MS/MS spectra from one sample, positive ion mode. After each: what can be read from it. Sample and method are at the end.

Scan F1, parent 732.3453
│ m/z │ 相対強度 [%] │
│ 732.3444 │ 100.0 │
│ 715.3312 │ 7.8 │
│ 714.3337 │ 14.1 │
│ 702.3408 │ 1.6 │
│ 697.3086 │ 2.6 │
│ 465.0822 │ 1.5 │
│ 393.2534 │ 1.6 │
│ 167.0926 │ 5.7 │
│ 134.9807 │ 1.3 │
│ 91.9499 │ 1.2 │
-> C36H46N9O8+; most likely C36H45N9O8 as [M+H]+. No structure assigned. Elutes at 9.3 min.

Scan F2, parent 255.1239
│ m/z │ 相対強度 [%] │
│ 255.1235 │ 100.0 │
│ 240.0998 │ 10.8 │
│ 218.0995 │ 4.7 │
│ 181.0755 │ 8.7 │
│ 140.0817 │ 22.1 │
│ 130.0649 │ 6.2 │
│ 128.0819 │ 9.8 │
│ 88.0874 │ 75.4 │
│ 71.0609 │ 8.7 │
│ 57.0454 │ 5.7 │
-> Candidate ion formulas, none certain: C14H15N4O+ 0.58. If right, neutral C14H14N4O, [M+H]+. Under C14H15N4O+: main product ions: 181.0755 C12H9N2+, 140.0817 C6H10N3O+, 130.0649 C9H8N+, 128.0819 C5H10N3O+, 71.0609 C3H7N2+, 57.0454 C2H5N2+. Elutes at 9.3 min.

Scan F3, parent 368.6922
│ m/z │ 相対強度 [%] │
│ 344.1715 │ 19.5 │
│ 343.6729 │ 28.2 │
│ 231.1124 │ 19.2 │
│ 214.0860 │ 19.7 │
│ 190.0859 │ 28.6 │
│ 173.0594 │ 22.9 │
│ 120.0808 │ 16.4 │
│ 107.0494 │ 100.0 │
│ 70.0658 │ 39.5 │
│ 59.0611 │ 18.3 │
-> Fragments with one fitting formula: 120.0808 C8H10N+, 107.0494 C7H7O+, 70.0658 C4H8N+, 59.0611 C2H7N2+. Elutes at 9.4 min.

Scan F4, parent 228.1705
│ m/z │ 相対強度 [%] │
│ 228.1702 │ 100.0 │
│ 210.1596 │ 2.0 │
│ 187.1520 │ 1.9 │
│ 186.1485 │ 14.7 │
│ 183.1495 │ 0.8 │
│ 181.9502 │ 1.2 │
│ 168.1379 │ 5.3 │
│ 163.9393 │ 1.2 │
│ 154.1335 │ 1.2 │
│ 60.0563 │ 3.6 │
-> C11H22N3O2+; most likely C11H21N3O2 as [M+H]+. No structure assigned. Confidence 0.71. Elutes at 9.5 min.
Annotated peaks: 154.1335: C8H16N3+ (loss of C3H6O2); 168.1379: C10H18NO+ (loss of CH4N2O); 183.1495: C10H19N2O+ (loss of CH3NO); 186.1485: C10H20NO2+ (loss of CH2N2); 210.1596: C11H20N3O+ (loss of H2O); 228.1702: precursor

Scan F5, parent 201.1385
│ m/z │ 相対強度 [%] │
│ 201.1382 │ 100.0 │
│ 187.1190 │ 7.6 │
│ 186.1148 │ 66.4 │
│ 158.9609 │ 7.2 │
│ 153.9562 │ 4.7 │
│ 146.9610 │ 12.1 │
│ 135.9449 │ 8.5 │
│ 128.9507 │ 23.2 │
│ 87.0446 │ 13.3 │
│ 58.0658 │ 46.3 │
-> Ion formula probably C13H17N2+. Confidence 0.85. Elutes at 9.5 min.
Annotated peaks: 58.0658: C3H8N+ (loss of C10H9N); 186.1148: C12H14N2+•; 201.1382: precursor

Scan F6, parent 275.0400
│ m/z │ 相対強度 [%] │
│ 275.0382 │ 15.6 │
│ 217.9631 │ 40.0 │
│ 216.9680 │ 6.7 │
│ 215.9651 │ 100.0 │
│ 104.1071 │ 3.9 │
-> Reads as inorganic or metal-containing ion. Confidence 0.80. Elutes at 9.6 min.

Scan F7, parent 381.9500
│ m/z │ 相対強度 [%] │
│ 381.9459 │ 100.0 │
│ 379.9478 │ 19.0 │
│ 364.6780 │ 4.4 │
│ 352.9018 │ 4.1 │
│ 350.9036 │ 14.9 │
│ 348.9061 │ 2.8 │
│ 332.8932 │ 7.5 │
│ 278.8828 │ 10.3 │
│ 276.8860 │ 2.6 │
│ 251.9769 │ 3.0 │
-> Reads as inorganic or metal-containing ion. Confidence 0.80. Elutes at 9.6 min.

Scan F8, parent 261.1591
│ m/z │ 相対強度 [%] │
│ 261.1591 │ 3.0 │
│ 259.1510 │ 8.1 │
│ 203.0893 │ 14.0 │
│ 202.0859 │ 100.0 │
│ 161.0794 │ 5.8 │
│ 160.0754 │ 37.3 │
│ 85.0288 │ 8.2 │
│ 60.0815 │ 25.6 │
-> Likely COC(=O)C(Cc1c[nH]c2ccccc12)[N+](C)(C)C (C15H21N2O2, [M]+). Confidence 0.72. Elutes at 9.8 min.
Annotated peaks: 60.0815: C3H10N+ protonated trimethylamine; 85.0288: C4H5O2+ (loss of C11H16N2); 160.0754: C10H10NO+ (loss of C5H11NO); 202.0859: C12H12NO2+ (loss of C3H9N); 261.1591: precursor
Possible structures for C15H21N2O2 [M]+ (probability): COC(=O)C(Cc1c[nH]c2ccccc12)[N+](C)(C)C, p=72%; not listed, p=28%

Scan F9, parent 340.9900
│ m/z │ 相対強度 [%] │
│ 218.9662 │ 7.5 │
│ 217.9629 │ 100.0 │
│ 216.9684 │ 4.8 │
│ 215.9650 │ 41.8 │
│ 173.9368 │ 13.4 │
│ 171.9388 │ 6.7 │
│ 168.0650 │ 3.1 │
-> Reads as inorganic or metal-containing ion. Confidence 0.80. Elutes at 9.9 min.

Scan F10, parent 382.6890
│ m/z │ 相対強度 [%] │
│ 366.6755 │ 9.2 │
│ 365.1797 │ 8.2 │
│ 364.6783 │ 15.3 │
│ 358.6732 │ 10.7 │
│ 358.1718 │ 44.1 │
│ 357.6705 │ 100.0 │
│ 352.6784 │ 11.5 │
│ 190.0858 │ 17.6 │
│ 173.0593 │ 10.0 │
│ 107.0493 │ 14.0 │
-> Fragments with one fitting formula: 107.0493 C7H7O+. Elutes at 9.9 min.

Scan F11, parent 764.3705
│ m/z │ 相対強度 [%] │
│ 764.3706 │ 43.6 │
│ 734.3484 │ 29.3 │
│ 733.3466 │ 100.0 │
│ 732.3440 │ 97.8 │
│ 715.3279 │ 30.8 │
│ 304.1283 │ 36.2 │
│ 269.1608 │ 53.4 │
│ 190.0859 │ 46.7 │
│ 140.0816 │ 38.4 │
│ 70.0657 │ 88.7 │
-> Fragments with one fitting formula: 140.0816 C6H10N3O+, 70.0657 C4H8N+. Elutes at 10.1 min.

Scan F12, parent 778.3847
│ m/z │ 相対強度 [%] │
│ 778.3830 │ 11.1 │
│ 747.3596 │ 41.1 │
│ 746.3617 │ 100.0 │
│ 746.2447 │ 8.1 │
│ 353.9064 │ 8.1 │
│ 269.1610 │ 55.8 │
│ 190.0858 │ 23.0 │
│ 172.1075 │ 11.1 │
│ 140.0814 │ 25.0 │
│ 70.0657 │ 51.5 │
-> Neutral losses: CH4O to 746.3617. Fragments with one fitting formula: 140.0814 C6H10N3O+, 70.0657 C4H8N+. Elutes at 10.1 min.

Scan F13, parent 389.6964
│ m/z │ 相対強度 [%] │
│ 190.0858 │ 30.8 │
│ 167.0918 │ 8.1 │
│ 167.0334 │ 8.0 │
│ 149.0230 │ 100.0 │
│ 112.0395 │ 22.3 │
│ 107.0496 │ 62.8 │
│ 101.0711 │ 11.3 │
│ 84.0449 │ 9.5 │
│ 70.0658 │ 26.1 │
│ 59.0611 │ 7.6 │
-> Fragments with one fitting formula: 112.0395 C5H6NO2+, 107.0496 C7H7O+, 101.0711 C4H9N2O+, 84.0449 C4H6NO+, 70.0658 C4H8N+, 59.0611 C2H7N2+. Elutes at 10.1 min.

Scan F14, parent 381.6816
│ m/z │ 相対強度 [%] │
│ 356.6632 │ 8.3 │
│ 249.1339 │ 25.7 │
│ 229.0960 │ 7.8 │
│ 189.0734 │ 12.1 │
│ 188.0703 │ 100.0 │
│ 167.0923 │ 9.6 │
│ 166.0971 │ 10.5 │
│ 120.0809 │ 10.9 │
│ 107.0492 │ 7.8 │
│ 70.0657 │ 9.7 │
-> Fragments with one fitting formula: 166.0971 C8H12N3O+, 120.0809 C8H10N+, 70.0657 C4H8N+. Elutes at 10.4 min.

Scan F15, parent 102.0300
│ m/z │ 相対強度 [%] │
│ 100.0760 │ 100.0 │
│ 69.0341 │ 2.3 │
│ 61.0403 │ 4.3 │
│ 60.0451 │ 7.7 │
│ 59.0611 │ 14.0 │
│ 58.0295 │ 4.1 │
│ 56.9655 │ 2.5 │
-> Unassigned. Elutes at 10.6 min.

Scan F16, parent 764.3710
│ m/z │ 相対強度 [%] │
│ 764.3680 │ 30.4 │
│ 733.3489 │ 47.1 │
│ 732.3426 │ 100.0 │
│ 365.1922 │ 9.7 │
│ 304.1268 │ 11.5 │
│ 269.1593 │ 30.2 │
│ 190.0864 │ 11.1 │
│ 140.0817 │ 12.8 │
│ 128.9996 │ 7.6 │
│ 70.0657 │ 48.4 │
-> Fragments with one fitting formula: 140.0817 C6H10N3O+, 70.0657 C4H8N+. Elutes at 10.6 min.

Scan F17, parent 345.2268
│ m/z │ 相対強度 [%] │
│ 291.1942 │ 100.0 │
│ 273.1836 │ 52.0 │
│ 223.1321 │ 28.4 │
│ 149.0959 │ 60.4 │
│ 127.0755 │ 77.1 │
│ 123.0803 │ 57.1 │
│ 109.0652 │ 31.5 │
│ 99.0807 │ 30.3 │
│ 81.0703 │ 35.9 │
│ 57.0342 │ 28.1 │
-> C18H33O6+; most likely C18H32O6 as [M+H]+. No structure assigned. Confidence 0.94. Elutes at 10.6 min.
Annotated peaks: 57.0342: C3H5O+; 81.0703: C6H9+; 99.0807: C6H11O+; 109.0652: C7H9O+; 123.0803: C8H11O+; 127.0755: C7H11O2+; 149.0959: C10H13O+ (loss of C8H20O5)
Possible structures for C18H32O6 [M+H]+ (probability): delta14-9-PhytoF, CCC(O)C=CC(O)C1CC(O)C(CCCCCCCC(=O)O)O1, p=10%; delta14-10-PhytoF, CCC(O)C=CC1OC(C(O)CCCCCCCC(=O)O)CC1O, p=5%; FA 18:2+4O, CCC(O)C1CC(O)C(C=CC(O)CCCCCCCC(=O)O)O1, p=5%; not listed, p=80%

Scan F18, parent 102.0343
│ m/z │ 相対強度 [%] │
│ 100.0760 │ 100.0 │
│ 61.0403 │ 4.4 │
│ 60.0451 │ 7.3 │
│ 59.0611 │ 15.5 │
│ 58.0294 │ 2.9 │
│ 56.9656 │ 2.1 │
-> Unassigned. Elutes at 10.7 min.

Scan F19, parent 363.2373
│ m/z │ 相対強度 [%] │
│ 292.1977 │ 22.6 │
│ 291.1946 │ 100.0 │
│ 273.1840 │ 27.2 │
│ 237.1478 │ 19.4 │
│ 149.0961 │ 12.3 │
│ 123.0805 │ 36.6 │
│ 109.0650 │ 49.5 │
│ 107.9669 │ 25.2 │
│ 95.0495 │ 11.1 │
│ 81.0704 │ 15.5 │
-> Ion formula probably C18H35O7+. Another ion of the same compound would help confirm this. Elutes at 10.7 min.

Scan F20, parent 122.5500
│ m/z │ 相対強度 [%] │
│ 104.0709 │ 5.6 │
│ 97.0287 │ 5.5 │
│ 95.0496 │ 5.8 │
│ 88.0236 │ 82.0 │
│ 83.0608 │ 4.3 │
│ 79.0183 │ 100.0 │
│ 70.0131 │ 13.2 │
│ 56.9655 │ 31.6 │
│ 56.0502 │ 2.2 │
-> Unknown. Elutes at 10.7 min.

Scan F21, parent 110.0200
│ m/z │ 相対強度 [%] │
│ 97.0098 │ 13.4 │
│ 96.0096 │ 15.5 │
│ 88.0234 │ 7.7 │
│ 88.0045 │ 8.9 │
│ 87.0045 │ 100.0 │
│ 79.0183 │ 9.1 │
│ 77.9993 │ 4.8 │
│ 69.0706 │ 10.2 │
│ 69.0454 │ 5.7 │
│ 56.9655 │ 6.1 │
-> Not annotated. Elutes at 10.7 min.

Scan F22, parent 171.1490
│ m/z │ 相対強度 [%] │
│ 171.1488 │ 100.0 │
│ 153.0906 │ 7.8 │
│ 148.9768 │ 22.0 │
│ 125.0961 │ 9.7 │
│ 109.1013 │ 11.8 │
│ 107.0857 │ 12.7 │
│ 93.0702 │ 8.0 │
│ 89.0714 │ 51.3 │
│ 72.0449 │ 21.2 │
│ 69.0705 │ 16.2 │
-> C9H19N2O+; most likely C9H18N2O as [M+H]+. No structure assigned. Confidence 0.83. Elutes at 10.9 min.
Annotated peaks: 69.0705: C5H9+ (loss of C4H10N2O); 72.0449: C3H6NO+ (loss of C6H13N); 89.0714: C3H9N2O+ (loss of C6H10); 93.0702: C7H9+ (loss of C2H10N2O); 107.0857: C8H11+ (loss of CH8N2O); 109.1013: C8H13+ (loss of CH6N2O); 125.0961: C8H13O+ (loss of CH6N2); 171.1488: precursor

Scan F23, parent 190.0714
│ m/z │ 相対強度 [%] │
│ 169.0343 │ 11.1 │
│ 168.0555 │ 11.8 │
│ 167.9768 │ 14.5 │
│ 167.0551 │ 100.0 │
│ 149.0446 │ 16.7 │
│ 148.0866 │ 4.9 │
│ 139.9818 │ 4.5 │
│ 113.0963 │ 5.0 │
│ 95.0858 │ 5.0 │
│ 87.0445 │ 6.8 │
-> Reads as siloxane background ion. Confidence 0.95. Elutes at 11.1 min.

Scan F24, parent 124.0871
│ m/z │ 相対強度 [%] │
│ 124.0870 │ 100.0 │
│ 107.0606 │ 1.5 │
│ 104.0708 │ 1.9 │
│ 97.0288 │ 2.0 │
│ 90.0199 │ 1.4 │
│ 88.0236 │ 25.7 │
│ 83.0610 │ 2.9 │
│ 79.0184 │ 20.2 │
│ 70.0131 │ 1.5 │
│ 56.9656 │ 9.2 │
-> Composition C6H10N3+; not identified further. Possibly formed in the source. Elutes at 11.3 min.

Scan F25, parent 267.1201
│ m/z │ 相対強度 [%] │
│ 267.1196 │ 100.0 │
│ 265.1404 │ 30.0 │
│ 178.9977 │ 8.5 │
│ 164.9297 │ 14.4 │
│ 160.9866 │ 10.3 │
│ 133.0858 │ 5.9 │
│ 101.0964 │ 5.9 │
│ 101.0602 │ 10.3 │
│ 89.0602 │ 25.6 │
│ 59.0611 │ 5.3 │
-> Composition C12H20NaO5+; not identified further. Another ion of the same compound would help confirm this. Elutes at 11.3 min.

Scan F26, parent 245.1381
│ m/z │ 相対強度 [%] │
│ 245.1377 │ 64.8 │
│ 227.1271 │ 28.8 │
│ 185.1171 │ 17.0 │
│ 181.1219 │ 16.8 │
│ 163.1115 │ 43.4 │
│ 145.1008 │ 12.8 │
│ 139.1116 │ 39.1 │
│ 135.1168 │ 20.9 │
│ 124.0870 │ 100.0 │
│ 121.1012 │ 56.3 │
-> C12H21O5+; most likely C12H20O5 as [M+H]+. No structure assigned. Confidence 0.91. Elutes at 11.3 min.
Annotated peaks: 121.1012: C9H13+ (loss of C3H8O5); 135.1168: C10H15+ (loss of C2H6O5); 139.1116: C9H15O+ (loss of C3H6O4); 145.1008: C11H13+ (loss of CH8O5); 163.1115: C11H15O+ (loss of CH6O4); 181.1219: C11H17O2+ (loss of CH2O2 + H2O); 185.1171: C10H17O3+ (loss of C2H4O2); 245.1377: precursor
Possible structures for C12H20O5 [M+H]+ (probability): Pandangolide 1a, CC1CCCCCC(O)C(=O)C(O)CC(=O)O1, p=8%; 6-[5-(carboxymethyl)oxolan-2-yl]hexanoic acid, O=C(O)CCCCCC1CCC(CC(=O)O)O1, p=5%; O=C(O)CCCCCCCC1OC(=O)CC1O, p=3%; not listed, p=84%

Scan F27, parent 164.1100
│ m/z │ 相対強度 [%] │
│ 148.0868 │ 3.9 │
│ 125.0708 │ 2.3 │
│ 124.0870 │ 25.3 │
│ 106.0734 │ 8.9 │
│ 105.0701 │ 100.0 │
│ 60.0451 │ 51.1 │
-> Fragments with one fitting formula: 60.0451 C2H6NO+. Elutes at 11.4 min.

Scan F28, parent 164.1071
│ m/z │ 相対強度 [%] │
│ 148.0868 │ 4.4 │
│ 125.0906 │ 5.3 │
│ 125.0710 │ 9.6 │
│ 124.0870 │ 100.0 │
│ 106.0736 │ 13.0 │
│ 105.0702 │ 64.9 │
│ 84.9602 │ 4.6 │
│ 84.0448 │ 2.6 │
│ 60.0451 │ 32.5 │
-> Ion formula probably C10H14NO+. Elutes at 11.5 min.

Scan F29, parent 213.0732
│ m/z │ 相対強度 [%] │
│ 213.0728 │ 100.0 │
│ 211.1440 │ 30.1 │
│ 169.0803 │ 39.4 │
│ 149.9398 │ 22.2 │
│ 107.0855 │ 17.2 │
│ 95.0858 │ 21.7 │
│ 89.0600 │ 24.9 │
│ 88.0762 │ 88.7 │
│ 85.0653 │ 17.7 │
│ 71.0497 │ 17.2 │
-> Fragments with one fitting formula: 89.0600 C4H9O2+, 85.0653 C5H9O+, 71.0497 C4H7O+. Elutes at 11.7 min.

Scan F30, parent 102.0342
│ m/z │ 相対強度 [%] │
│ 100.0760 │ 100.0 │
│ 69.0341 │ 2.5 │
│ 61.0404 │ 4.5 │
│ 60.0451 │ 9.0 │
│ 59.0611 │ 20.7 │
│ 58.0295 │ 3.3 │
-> Unassigned. Elutes at 11.8 min.

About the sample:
Acquired on: Q Exactive
Preparation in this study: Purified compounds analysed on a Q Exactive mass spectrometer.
Material: cyclotheonamide
Run type: standard
Method: Q Exactive
Study: Theonella swinhoei standards
